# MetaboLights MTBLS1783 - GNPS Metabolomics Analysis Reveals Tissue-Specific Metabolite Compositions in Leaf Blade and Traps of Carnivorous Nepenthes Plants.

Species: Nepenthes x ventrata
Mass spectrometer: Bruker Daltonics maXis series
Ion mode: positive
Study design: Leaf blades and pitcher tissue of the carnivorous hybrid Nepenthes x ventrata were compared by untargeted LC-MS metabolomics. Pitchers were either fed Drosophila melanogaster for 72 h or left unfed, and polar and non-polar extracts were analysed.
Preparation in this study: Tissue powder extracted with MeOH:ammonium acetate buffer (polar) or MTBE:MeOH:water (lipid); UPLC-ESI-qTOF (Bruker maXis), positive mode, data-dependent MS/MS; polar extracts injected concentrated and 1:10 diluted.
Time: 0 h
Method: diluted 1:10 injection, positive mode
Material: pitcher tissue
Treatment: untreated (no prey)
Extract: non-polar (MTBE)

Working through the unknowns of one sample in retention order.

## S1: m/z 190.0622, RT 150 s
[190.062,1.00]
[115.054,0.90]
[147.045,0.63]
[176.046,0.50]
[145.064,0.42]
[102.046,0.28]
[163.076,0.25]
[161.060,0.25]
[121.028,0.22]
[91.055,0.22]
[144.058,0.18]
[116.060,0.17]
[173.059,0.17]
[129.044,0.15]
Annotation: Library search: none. No formula scored well. Precursor loses CH2O2 to 144.058. Small ions: 129.044 C8H5N2+, 115.054 C9H7+, 91.055 C7H7+.

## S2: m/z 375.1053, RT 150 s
[375.103,1.00] C17H20NaO8+ (precursor)
[137.059,0.25] C8H9O2+
[177.053,0.24] C8H10NaO3+
[149.023,0.16] C8H5O3+
[185.040,0.15]
[231.028,0.10] C12H7O5+
[169.046,0.10] C6H10NaO4+
[233.889,0.10]
[175.114,0.09]
[179.072,0.08]
[196.882,0.08]
[155.085,0.08] C12H11+
[103.054,0.07] C8H7+
[243.083,0.07] C9H16NaO6+
Annotation: Ion formula probably C17H20NaO8+. This scan alone may not settle the call.

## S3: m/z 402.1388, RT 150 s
[177.055,1.00]
[223.062,0.85] C14H9NO2+•
[205.050,0.27] C11H9O4+
[163.039,0.24] C9H7O3+
[163.054,0.12] C13H7+
[97.028,0.10] C5H5O2+
[137.022,0.09]
[160.051,0.09]
[178.056,0.09]
[53.988,0.08]
[153.125,0.08]
[159.031,0.08]
[314.993,0.08]
[216.177,0.08]
Annotation: Ion formula probably C17H24NO10+. This ion alone may not settle the call.

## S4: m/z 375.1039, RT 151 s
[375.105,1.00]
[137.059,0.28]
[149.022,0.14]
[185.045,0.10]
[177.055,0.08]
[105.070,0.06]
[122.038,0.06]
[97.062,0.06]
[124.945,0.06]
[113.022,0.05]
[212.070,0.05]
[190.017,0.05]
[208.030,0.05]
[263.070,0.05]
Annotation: Ion formula probably C17H20NaO8+. This scan alone may not settle the call.

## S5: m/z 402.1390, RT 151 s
[177.054,1.00] C10H9O3+
[223.061,0.89] C14H9NO2+•
[163.038,0.28] C9H7O3+
[178.058,0.15]
[137.021,0.13]
[301.989,0.11]
[159.045,0.11]
[85.026,0.10]
[126.062,0.10]
[261.996,0.10]
[212.982,0.09]
[89.062,0.08]
[181.964,0.08]
[187.041,0.08]
Annotation: Ion formula probably C17H24NO10+. This ion alone may not settle the call.

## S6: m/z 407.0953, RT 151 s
[245.042,1.00] C11H10NaO5+
[407.098,0.24] C17H20NaO10+ (precursor)
[99.043,0.15] C5H7O2+
[261.989,0.15]
[246.903,0.12]
[372.106,0.11]
[275.967,0.10]
[88.075,0.09]
[271.988,0.09]
[167.068,0.09] C7H12NaO3+
[336.103,0.08]
[123.042,0.08] C5H8NaO2+
[221.136,0.08]
[232.997,0.08]
Annotation: Likely formula C17H20O10 ([M+Na]+, ion C17H20NaO10+). This scan alone may not settle the call.
Possible structures for C17H20O10 [M+Na]+ (probability): Calycanthoside, COc1cc2ccc(=O)oc2c(OC)c1OC1OC(CO)C(O)C(O)C1O (0.12); none of these (0.88)

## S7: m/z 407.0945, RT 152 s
[245.041,1.00] C11H10NaO5+
[407.096,0.36] C17H20NaO10+ (precursor)
[177.054,0.19] C10H9O3+
[261.989,0.15]
[185.041,0.14]
[199.995,0.14] C7H4O7+•
[203.050,0.12]
[218.979,0.12]
[246.047,0.11]
[341.006,0.10]
[271.987,0.08]
[193.081,0.08]
[221.137,0.08]
[218.002,0.07]
Annotation: Likely formula C17H20O10 ([M+Na]+, ion C17H20NaO10+). This scan alone may not settle the call.
Possible structures for C17H20O10 [M+Na]+ (probability): Calycanthoside, COc1cc2ccc(=O)oc2c(OC)c1OC1OC(CO)C(O)C(O)C1O (0.12); none of these (0.88)

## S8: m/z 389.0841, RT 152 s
[389.084,1.00] C17H18NaO9+ (precursor)
[227.032,0.34] C11H8NaO4+
[185.043,0.33] C8H9O5+
[95.048,0.09] C6H7O+
[127.043,0.09]
[85.030,0.08]
[145.049,0.08] C6H9O4+
[89.060,0.08] C4H9O2+
[81.033,0.07] C5H5O+
[107.046,0.07] C5H8NaO+
[191.141,0.06]
[186.049,0.06]
[115.038,0.06]
[275.157,0.06]
Annotation: Likely formula C17H18O9 ([M+Na]+, ion C17H18NaO9+).
Possible structures for C17H18O9 [M+Na]+ (probability): Psoralenoside, O=C(O)C=Cc1cc2ccoc2cc1OC1OC(CO)C(O)C(O)C1O (0.13); Isopsoralenoside, O=C(O)C=Cc1ccc2occc2c1OC1OC(CO)C(O)C(O)C1O (0.07); none of these (0.80)

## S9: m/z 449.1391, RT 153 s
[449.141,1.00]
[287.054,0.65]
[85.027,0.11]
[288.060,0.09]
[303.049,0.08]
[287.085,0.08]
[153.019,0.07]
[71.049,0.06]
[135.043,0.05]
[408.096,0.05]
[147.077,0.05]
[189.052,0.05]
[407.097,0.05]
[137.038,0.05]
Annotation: Ion formula probably C20H26NaO10+. This scan alone may not settle the call.

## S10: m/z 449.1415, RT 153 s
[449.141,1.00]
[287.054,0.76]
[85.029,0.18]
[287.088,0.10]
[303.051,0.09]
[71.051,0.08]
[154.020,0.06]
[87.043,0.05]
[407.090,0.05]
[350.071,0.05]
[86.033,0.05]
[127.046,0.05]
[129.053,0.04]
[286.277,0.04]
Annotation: Ion formula probably C20H26NaO10+. This scan alone may not settle the call.

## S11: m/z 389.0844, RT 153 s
[389.085,1.00] C17H18NaO9+ (precursor)
[185.041,0.57] C6H10NaO5+
[227.031,0.50] C11H8NaO4+
[186.047,0.05]
[83.013,0.04] C4H3O2+
[145.062,0.04] C8H10NaO+
[57.034,0.03] C3H5O+
[100.048,0.03]
[174.951,0.03]
[151.040,0.03]
[73.029,0.03] C3H5O2+
[107.046,0.03] C5H8NaO+
[85.026,0.03] C2H6NaO2+
[187.047,0.03]
Annotation: Likely formula C17H18O9 ([M+Na]+, ion C17H18NaO9+). This scan alone may not settle the call.

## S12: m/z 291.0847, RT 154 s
[123.043,1.00] C7H7O2+
[139.039,0.85] C7H7O3+
[95.049,0.25] C6H7O+
[147.043,0.23] C9H7O2+
[115.052,0.21]
[68.997,0.17] C3HO2+
[103.039,0.16] C4H7O3+
[169.087,0.15]
[119.049,0.14] C8H7O+
[165.054,0.14] C9H9O3+
[109.065,0.13] C7H9O+
[171.122,0.13]
[166.060,0.12]
[167.103,0.12]
Annotation: [M+H]+ of C15H14O6; best candidate, uncertain: epicatechin, Oc1cc(O)c2c(c1)OC(c1ccc(O)c(O)c1)C(O)C2.
Possible structures for C15H14O6 [M+H]+ (probability): epicatechin, Oc1cc(O)c2c(c1)OC(c1ccc(O)c(O)c1)C(O)C2 (0.58); 3`,4,4`,5,7-Pentahydroxyflavan, Oc1cc(O)c2c(c1)OC(c1ccc(O)c(O)c1)CC2O (0.06); 2-(2,3-dihydroxyphenyl)-3,4-dihydro-2H-chromene-3,5,7-triol, Oc1cc(O)c2c(c1)OC(c1cccc(O)c1O)C(O)C2 (0.03); none of these (0.33)

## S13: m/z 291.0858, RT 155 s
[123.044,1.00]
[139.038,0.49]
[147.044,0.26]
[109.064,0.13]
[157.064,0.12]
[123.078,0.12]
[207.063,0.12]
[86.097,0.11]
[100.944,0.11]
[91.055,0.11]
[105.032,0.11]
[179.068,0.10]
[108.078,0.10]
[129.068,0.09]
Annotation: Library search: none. No formula scored well. Small ions: 91.055 C7H7+, 86.097 C5H12N+.

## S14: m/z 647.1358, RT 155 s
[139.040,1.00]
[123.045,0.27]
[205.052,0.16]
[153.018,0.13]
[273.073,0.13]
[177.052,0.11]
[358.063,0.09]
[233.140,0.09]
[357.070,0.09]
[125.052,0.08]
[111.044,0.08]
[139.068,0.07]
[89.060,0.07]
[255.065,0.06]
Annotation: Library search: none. No formula scored well. Small ions: 123.045 C7H7O2+, 89.060 C4H9O2+.

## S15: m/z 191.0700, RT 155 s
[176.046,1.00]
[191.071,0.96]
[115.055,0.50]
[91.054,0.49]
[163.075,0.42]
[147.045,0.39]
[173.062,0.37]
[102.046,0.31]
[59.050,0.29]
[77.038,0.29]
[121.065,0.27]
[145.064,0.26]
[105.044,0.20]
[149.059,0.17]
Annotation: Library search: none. No formula scored well. Precursor loses CO to 163.075, C2H2O to 149.059, CH2O2 to 145.064. Small ions: 121.065 C8H9O+, 91.054 C7H7+, 77.038 C6H5+.

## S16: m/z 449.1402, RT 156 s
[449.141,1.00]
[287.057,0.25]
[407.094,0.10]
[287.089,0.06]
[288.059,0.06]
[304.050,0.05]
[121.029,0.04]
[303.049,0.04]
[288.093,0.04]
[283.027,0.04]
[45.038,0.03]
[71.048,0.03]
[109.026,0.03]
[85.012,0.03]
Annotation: Ion formula probably C20H26NaO10+. This scan alone may not settle the call.

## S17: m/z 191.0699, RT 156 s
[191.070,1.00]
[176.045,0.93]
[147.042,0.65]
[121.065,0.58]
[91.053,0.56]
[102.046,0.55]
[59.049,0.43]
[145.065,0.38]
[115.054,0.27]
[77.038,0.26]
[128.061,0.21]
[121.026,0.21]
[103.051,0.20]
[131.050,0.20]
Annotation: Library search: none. No formula scored well. Precursor loses CH2O2 to 145.065, C2H4O2 to 131.050. Small ions: 121.065 C8H9O+, 115.054 C9H7+, 91.053 C7H7+, 77.038 C6H5+, 59.049 C3H7O+.

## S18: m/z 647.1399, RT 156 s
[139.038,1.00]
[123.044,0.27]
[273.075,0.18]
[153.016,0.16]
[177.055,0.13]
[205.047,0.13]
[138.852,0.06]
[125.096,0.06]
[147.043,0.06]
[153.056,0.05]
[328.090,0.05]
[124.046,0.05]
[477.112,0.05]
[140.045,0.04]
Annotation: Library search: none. No formula scored well. Small ions: 125.096 C8H13O+, 123.044 C7H7O2+.

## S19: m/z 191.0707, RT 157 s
[191.071,1.00] C11H11O3+ (precursor)
[176.047,0.59] C10H8O3+•
[145.064,0.59] C10H9O+
[102.046,0.51] C8H6+•
[147.042,0.35]
[91.053,0.33] C7H7+
[117.070,0.23] C9H9+
[59.049,0.22] C3H7O+
[115.054,0.19] C9H7+
[163.074,0.19]
[173.057,0.18]
[119.049,0.17] C8H7O+
[149.058,0.16]
[96.995,0.16]
Annotation: Likely formula C11H10O3 ([M+H]+, ion C11H11O3+). This scan alone may not settle the call.

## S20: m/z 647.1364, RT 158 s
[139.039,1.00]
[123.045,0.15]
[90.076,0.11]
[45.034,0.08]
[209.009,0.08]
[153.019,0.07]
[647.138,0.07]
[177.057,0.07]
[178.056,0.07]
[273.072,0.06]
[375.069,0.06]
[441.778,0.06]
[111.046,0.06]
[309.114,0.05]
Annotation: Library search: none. No formula scored well. Small ions: 139.039 C7H7O3+, 45.034 C2H5O+.

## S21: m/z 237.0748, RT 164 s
[177.054,1.00] C10H9O3+
[137.024,0.13]
[163.037,0.10]
[103.053,0.09] C8H7+
[71.012,0.07] C3H3O2+
[81.036,0.07]
[82.036,0.07]
[81.049,0.06]
[55.017,0.06]
[122.033,0.06]
[159.045,0.06]
[205.052,0.06]
[138.028,0.05]
[178.062,0.05]
Annotation: Ion formula probably C12H13O5+. This scan alone may not settle the call.

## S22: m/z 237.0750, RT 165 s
[177.055,1.00] C10H9O3+
[163.037,0.30]
[77.038,0.15] C6H5+
[137.022,0.10] C7H5O3+
[105.045,0.09]
[205.049,0.08] C11H9O4+
[81.035,0.07]
[178.057,0.07]
[93.032,0.06] C6H5O+
[107.012,0.04]
[164.041,0.03]
[57.033,0.03]
[123.080,0.03]
[119.086,0.03]
Annotation: Ion formula probably C12H13O5+. This scan alone may not settle the call.

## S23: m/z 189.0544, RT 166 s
[189.055,1.00] C11H9O3+ (precursor)
[121.028,0.84] C7H5O2+
[161.059,0.71] C10H9O2+
[115.054,0.48] C9H7+
[89.039,0.26] C7H5+
[143.048,0.14] C10H7O+
[121.055,0.14]
[65.039,0.13] C5H5+
[133.064,0.12] C9H9O+
[162.063,0.12]
[77.038,0.11] C6H5+
[69.071,0.11]
[116.059,0.10]
[130.049,0.10]
Annotation: Likely Plumbagin, CC1=CC(=O)c2c(O)cccc2C1=O or a close isomer (C11H8O3, [M+H]+).
Possible structures for C11H8O3 [M+H]+ (probability): Plumbagin, CC1=CC(=O)c2c(O)cccc2C1=O (0.41); Isoplumbagin, CC1=CC(=O)c2cccc(O)c2C1=O (0.07); none of these (0.52)

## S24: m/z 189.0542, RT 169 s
[161.060,1.00] C10H9O2+
[189.054,0.69] C11H9O3+ (precursor)
[115.054,0.63] C9H7+
[121.028,0.62] C7H5O2+
[133.065,0.32] C9H9O+
[160.077,0.29]
[129.043,0.27]
[105.068,0.26]
[65.038,0.20] C5H5+
[116.056,0.19]
[125.099,0.19]
[142.065,0.16]
[96.997,0.16]
[94.040,0.15]
Annotation: Likely formula C11H8O3 ([M+H]+, ion C11H9O3+). This scan alone may not settle the call.
Possible structures for C11H8O3 [M+H]+ (probability): 7-Methyljuglone, Cc1cc(O)c2c(c1)C(=O)C=CC2=O (0.09); Plumbagin, CC1=CC(=O)c2c(O)cccc2C1=O (0.06); Isoplumbagin, CC1=CC(=O)c2cccc(O)c2C1=O (0.06); none of these (0.79)

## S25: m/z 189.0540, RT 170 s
[189.054,1.00] C11H9O3+ (precursor)
[115.053,0.77] C9H7+
[121.027,0.46] C7H5O2+
[161.060,0.32] C10H9O2+
[160.077,0.30]
[133.064,0.28] C9H9O+
[89.038,0.24] C7H5+
[78.983,0.22]
[81.099,0.15]
[131.073,0.15]
[176.049,0.14]
[69.033,0.14] C4H5O+
[130.065,0.14]
[75.022,0.12]
Annotation: Likely formula C11H8O3 ([M+H]+, ion C11H9O3+).
Possible structures for C11H8O3 [M+H]+ (probability): 7-Methyljuglone, Cc1cc(O)c2c(c1)C(=O)C=CC2=O (0.10); Plumbagin, CC1=CC(=O)c2c(O)cccc2C1=O (0.07); Isoplumbagin, CC1=CC(=O)c2cccc(O)c2C1=O (0.07); none of these (0.76)

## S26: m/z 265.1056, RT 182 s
[177.054,1.00] C10H9O3+
[137.024,0.51] C7H5O3+
[205.047,0.34]
[163.037,0.23]
[178.057,0.21]
[77.039,0.15] C6H5+
[81.033,0.15] C5H5O+
[138.028,0.15]
[177.081,0.11]
[103.054,0.10] C8H7+
[121.030,0.09]
[128.956,0.08]
[79.055,0.08] C6H7+
[80.948,0.08]
Annotation: Ion formula probably C14H17O5+. This scan alone may not settle the call.

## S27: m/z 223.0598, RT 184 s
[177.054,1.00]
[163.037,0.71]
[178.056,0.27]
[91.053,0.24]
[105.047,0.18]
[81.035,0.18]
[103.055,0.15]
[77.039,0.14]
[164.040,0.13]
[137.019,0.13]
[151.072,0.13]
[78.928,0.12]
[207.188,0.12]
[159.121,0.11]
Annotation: The ion is C11H11O5+. This scan alone may not settle the call.

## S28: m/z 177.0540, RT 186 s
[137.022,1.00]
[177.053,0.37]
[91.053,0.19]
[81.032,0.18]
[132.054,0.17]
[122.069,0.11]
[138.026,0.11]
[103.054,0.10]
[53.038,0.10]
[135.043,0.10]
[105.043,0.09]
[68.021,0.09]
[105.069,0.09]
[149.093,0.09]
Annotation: Likely formula C10H8O3 ([M+H]+, ion C10H9O3+). Some main peaks are unassigned, so the spectrum may be mixed.

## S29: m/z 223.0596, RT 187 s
[177.053,1.00]
[163.040,0.59] C9H7O3+
[137.023,0.37] C7H5O3+
[81.033,0.24] C5H5O+
[79.053,0.15]
[178.056,0.15]
[103.054,0.14] C8H7+
[107.012,0.14]
[91.055,0.13]
[164.041,0.13]
[77.038,0.10] C6H5+
[135.045,0.09]
[107.051,0.09]
[89.038,0.09] C7H5+
Annotation: The ion is C11H11O5+. This scan alone may not settle the call.
